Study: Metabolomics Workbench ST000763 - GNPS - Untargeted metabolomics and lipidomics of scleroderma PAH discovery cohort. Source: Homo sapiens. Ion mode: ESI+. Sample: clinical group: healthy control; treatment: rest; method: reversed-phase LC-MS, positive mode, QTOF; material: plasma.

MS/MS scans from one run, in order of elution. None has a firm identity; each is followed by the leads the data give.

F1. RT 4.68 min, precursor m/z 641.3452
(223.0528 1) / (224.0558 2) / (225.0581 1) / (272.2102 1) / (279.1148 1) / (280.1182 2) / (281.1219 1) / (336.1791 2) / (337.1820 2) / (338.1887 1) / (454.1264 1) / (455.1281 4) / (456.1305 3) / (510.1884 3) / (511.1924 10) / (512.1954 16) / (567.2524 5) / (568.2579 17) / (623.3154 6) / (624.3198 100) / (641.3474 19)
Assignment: Precursor loses NH3 to 624.3198. Formula candidates: C39H46N4NaO3+, score 0.14.

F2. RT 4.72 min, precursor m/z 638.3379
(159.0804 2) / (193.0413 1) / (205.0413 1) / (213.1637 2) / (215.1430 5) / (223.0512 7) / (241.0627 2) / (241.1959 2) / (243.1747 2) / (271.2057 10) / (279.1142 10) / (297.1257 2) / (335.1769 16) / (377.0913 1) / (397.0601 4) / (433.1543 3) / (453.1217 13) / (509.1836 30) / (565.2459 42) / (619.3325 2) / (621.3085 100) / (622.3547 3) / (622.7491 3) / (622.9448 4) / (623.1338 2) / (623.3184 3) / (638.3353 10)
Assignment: Best ion formula, uncertain: C33H54NO7P2+. Confidence 0.59.
Fragment ions: 638.3353 C33H54NO7P2+ precursor; 621.3085 C33H51O7P2+ (loss of NH3); 509.1836 C25H35O7P2+; 453.1217 C21H27O7P2+; 397.0601 C17H19O7P2+; 271.2057 C19H27O+; 223.0512 C11H12O3P+; 215.1430 C15H19O+
Ranked candidates for C33H50O7P2 [M+NH4]+: CC(C)(C)c1ccc(OP2OCC3(CO2)COP(=O)(Oc2ccc(C(C)(C)C)cc2C(C)(C)C)OC3)c(C(C)(C)C)c1 (0.39); something else (0.61)

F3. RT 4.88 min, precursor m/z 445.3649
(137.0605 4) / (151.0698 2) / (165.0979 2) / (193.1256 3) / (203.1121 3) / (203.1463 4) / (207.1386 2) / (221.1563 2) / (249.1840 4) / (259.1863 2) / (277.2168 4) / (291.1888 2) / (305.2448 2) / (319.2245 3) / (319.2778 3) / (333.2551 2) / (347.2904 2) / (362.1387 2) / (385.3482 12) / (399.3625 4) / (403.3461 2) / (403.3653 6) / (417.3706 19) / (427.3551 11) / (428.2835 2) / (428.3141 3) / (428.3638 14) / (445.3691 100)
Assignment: Precursor loses H2O to 427.3551, CO to 417.3706. By mass alone: 137.0605 C8H9O2+.

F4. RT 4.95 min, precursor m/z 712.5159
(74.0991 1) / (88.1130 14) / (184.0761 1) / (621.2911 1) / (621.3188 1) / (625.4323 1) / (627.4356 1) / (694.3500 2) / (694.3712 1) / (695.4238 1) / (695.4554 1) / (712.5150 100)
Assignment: By mass alone: 88.1130 C5H14N+. Formula candidates: C43H70NO7+, score 0.31.

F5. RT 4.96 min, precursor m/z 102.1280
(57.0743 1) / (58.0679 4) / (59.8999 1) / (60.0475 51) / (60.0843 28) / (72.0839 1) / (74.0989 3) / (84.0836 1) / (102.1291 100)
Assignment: Best ion formula, uncertain: C6H16N+.

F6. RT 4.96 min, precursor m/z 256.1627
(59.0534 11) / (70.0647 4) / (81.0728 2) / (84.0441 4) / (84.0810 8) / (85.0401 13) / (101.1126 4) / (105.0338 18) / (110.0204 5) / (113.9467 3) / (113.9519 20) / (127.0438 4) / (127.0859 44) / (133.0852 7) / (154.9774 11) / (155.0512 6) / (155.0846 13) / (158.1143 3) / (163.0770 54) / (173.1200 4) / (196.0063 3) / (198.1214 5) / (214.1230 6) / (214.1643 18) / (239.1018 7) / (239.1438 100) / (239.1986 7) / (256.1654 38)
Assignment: By mass alone: 84.0810 C5H10N+.

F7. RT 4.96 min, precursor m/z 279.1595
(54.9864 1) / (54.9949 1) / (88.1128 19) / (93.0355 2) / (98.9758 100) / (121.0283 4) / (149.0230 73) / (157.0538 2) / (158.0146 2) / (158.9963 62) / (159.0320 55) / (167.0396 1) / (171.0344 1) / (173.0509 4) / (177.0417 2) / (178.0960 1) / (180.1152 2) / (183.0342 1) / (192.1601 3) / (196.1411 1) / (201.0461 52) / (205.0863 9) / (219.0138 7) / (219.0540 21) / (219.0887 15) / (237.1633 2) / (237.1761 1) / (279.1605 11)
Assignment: Reads as calcium adduct ion (CaC10H27N2O4+). Confidence 0.73.

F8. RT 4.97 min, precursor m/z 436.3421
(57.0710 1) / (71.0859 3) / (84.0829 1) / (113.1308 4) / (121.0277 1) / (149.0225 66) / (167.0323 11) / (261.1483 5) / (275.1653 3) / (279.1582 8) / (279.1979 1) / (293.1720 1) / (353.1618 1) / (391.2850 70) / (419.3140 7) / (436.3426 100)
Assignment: Best ion formula, uncertain: C26H46NO4+. A better scan would help confirm this.
